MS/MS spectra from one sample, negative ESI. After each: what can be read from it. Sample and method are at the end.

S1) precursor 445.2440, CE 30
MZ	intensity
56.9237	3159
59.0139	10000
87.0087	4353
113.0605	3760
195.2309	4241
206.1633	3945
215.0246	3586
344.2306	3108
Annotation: Tentative composition C22H37O9-. This scan alone may not settle the call. The spectrum may be mixed. tR 1624 s.
Peak formulas, by exact mass: 113.0605: C6H9O2-; 87.0087: C3H3O3-; 59.0139: C2H3O2-

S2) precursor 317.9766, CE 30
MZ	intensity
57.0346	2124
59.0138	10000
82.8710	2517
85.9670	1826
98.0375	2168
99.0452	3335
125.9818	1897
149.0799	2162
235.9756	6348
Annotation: Probably not a sample metabolite as such: salt cluster ion, C6H11NO8PNaK-. This scan alone may not settle the call. The spectrum may be mixed. tR 1625 s.

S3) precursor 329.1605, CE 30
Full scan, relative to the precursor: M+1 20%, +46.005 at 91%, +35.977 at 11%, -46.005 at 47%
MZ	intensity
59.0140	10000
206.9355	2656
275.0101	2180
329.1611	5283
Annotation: Tentative composition C16H25O7-. This scan alone may not settle the call. tR 1623 s.
Peak formulas, by exact mass: 329.1611: C16H25O7- precursor; 59.0140: C2H3O2-

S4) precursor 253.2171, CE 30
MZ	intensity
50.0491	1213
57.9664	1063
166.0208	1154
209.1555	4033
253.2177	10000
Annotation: Ion C16H29O2-, likely [M-H]- of C16H30O2; structure open. The spectrum may be mixed. tR 1624 s.
Peak formulas, by exact mass: 253.2177: C16H29O2- precursor; 209.1555: C13H21O2-

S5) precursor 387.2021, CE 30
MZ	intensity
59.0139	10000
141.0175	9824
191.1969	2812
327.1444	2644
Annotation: Tentative composition C19H31O8-. The spectrum may be mixed. tR 1626 s.
Peak formulas, by exact mass: 327.1444: C16H23O7-; 59.0139: C2H3O2-

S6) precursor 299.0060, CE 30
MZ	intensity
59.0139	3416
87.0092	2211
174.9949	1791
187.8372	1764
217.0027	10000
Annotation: No confident formula. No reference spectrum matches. The spectrum may be mixed. tR 1623 s.

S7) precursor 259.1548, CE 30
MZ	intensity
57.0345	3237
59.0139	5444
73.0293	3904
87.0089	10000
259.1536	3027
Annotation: Ion C13H23O5-, likely [M-H]- of C13H24O5; structure open. The spectrum may be mixed. tR 1624 s.
Peak formulas, by exact mass: 259.1536: C13H23O5- precursor; 87.0089: C3H3O3-; 73.0293: C3H5O2-; 59.0139: C2H3O2-; 57.0345: C3H5O-

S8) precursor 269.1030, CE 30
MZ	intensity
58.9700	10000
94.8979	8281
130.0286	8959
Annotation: Tentative composition C13H17O6-. This scan alone may not settle the call. The spectrum may be mixed. tR 1624 s.

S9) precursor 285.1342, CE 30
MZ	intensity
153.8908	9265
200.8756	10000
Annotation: Tentative composition C14H21O6-. This scan alone may not settle the call. The spectrum may be mixed. tR 1623 s.

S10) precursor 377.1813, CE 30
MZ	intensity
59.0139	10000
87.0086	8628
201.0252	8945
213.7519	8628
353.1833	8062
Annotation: Tentative composition C17H29O9-. The spectrum may be mixed. tR 1623 s.
Peak formulas, by exact mass: 201.0252: C4H9O9-; 87.0086: C3H3O3-; 59.0139: C2H3O2-

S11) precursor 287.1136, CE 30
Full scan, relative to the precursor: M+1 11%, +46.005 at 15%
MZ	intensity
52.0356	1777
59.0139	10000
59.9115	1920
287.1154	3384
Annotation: Tentative composition C13H19O7-. tR 1623 s.
Peak formulas, by exact mass: 287.1154: C13H19O7- precursor; 59.0139: C2H3O2-

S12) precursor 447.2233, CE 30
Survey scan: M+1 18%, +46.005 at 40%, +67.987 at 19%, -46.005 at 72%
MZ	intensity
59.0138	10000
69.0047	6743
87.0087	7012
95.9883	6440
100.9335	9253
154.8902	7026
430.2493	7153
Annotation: Tentative composition C21H35O10-. Some main peaks are unassigned, so the spectrum may be mixed. tR 1623 s.

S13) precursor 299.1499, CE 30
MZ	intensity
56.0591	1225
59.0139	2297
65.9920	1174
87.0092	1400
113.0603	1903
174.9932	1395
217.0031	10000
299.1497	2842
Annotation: No confident formula. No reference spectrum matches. The spectrum may be mixed. tR 1626 s.

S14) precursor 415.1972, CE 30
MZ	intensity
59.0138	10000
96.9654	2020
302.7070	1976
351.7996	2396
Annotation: Composition C20H31O9-; not identified further. This scan alone may not settle the call. The spectrum may be mixed. tR 1622 s.
Peak formulas, by exact mass: 59.0138: C2H3O2-

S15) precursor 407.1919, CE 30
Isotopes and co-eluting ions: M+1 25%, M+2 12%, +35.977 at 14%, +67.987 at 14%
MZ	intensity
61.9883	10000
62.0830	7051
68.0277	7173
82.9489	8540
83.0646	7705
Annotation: Tentative composition C18H31O10-. This scan alone may not settle the call. Some main peaks are unassigned, so the spectrum may be mixed. tR 1622 s.

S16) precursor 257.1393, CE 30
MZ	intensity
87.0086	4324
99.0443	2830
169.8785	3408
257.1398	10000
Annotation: Composition C13H21O5-; not identified further. This scan alone may not settle the call. The spectrum may be mixed. tR 1625 s.
Peak formulas, by exact mass: 257.1398: C13H21O5- precursor; 99.0443: C5H7O2-; 87.0086: C3H3O3-

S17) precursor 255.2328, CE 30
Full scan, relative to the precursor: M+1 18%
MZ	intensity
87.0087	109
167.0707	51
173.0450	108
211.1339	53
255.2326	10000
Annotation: Composition C16H31O2-; not identified further. This scan alone may not settle the call. tR 1626 s.

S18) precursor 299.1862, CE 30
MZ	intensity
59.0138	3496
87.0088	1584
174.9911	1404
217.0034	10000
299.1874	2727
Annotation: Tentative composition C16H27O5-. This ion alone may not settle the call. Some main peaks are unassigned, so the spectrum may be mixed. The spectrum may be mixed. tR 1625 s.

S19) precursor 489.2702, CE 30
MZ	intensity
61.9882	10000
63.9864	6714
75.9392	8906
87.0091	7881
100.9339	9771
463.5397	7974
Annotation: Tentative composition C24H41O10-. This scan alone may not settle the call. Some main peaks are unassigned, so the spectrum may be mixed. The spectrum may be mixed. tR 1626 s.

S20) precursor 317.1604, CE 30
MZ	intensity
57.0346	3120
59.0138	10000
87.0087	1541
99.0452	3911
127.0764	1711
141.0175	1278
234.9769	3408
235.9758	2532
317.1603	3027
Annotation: Tentative composition C15H25O7-. The spectrum may be mixed. tR 1625 s.
Peak formulas, by exact mass: 317.1603: C15H25O7- precursor; 127.0764: C7H11O2-; 99.0452: C5H7O2-; 87.0087: C3H3O3-; 59.0138: C2H3O2-; 57.0346: C3H5O-

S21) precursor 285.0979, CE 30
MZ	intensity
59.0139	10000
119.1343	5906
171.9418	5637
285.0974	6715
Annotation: Tentative composition C13H17O7-. This scan alone may not settle the call. The spectrum may be mixed. tR 1626 s.

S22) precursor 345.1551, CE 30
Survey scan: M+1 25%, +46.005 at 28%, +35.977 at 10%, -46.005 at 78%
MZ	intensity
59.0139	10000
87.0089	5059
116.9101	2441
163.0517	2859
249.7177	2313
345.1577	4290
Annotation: Tentative composition C16H25O8-. tR 1622 s.
Peak formulas, by exact mass: 345.1577: C16H25O8- precursor; 87.0089: C3H3O3-; 59.0139: C2H3O2-

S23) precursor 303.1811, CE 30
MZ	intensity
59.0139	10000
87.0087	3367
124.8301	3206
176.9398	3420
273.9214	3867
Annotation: Tentative composition C15H27O6-. The spectrum may be mixed. tR 1625 s.
Peak formulas, by exact mass: 87.0087: C3H3O3-; 59.0139: C2H3O2-

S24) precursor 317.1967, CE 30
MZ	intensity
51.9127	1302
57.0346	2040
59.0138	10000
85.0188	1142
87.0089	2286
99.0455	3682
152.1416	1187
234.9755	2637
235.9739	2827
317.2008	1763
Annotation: Tentative composition C16H29O6-. The spectrum may be mixed. tR 1622 s.
Peak formulas, by exact mass: 317.2008: C16H29O6- precursor; 99.0455: C5H7O2-; 87.0089: C3H3O3-; 59.0138: C2H3O2-; 57.0346: C3H5O-

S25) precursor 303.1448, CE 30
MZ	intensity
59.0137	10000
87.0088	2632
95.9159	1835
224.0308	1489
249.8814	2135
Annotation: Tentative composition C14H23O7-. The spectrum may be mixed. tR 1623 s.
Peak formulas, by exact mass: 87.0088: C3H3O3-; 59.0137: C2H3O2-

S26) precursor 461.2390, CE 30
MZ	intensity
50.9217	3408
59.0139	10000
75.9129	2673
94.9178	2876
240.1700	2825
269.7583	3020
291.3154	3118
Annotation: Tentative composition C22H37O10-. Some main peaks are unassigned, so the spectrum may be mixed. The spectrum may be mixed. tR 1623 s.

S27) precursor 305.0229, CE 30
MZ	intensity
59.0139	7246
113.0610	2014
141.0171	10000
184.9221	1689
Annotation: Probably not a sample metabolite as such: salt cluster ion, C8H12O8Na3-. The spectrum may be mixed. tR 1625 s.

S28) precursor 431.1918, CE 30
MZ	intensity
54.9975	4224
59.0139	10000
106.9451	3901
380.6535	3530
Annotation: Composition C20H31O10-; not identified further. This scan alone may not settle the call. Some main peaks are unassigned, so the spectrum may be mixed. The spectrum may be mixed. tR 1623 s.

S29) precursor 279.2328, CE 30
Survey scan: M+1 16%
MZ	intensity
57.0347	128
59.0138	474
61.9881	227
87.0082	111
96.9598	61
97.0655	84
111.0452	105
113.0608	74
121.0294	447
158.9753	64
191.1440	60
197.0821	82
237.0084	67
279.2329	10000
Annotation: Composition C18H31O2-; not identified further. tR 1624 s.

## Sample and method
Organism: Caenorhabditis elegans
Instrument: Thermo Orbitrap ID-X Tribrid
Material: whole worms (day 1 adults)
Medium: NGM plates with OP50, 51 mM NaCl
Genotype: wild type
Time: day 1 adult
Method: negative mode lipidomics, C18
Run details: sample source: C.Elegans tissue
Study: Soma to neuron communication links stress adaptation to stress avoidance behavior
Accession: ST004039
